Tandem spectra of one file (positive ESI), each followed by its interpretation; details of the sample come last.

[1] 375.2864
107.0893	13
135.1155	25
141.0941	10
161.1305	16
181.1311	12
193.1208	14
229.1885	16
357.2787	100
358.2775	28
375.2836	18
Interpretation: The ion is C24H39O3+. A better scan would help confirm this. Retention 311 s.

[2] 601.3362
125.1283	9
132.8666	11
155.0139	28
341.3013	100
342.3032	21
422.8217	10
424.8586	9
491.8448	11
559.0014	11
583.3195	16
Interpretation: Ion formula probably C27H54O12P+. A better scan would help confirm this. Retention 313 s.

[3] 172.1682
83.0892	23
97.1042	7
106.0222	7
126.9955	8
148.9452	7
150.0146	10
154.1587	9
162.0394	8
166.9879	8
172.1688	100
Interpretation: Ion formula probably C10H22NO+. A better scan would help confirm this. Retention 336 s.

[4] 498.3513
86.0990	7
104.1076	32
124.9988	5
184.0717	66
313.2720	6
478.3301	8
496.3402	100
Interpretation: Ion formula probably C24H51NO7P+. What was isolated is the M+2 isotope of that ion. Retention 372 s.

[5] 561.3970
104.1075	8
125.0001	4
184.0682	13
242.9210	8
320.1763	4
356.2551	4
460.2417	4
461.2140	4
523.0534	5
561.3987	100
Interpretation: Low-mass fragments fit 104.1075 C5H14NO+. No confident formula. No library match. Retention 381 s.

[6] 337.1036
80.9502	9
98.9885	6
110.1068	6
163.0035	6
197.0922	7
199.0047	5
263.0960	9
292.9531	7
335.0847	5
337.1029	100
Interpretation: The ion is C18H18NaO5+. Another ion of the same compound would help confirm this. Retention 404 s.

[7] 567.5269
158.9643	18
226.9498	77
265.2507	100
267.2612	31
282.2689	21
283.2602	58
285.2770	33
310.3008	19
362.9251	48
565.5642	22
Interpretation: No confident formula. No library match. Retention 567 s.

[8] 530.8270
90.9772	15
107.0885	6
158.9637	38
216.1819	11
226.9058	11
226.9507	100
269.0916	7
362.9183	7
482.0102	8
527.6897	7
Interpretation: Likely inorganic or metal-containing ion. A better scan would help confirm this. Retention 567 s.

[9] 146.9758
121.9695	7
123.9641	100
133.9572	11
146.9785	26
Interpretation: Likely inorganic or metal-containing ion. Retention 572 s.

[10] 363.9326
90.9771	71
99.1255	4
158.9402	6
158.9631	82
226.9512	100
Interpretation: Likely inorganic or metal-containing ion. Retention 605 s.

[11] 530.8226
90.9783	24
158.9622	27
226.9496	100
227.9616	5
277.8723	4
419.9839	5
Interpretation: Likely inorganic or metal-containing ion. Retention 606 s.

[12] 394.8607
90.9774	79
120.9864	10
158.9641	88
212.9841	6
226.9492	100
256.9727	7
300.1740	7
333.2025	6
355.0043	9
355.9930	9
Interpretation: Likely inorganic or metal-containing ion. Retention 612 s.

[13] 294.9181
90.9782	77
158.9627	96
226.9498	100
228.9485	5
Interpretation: Likely inorganic or metal-containing ion. A better scan would help confirm this. Retention 630 s.

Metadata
Source: Homo sapiens
Acquired on: impact
Time: day 12
Material: feces
Clinical group: healthy
Extract: ethanol-water (9:1)
Method: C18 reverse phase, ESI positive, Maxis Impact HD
Title: Malawi Legume Study
MassIVE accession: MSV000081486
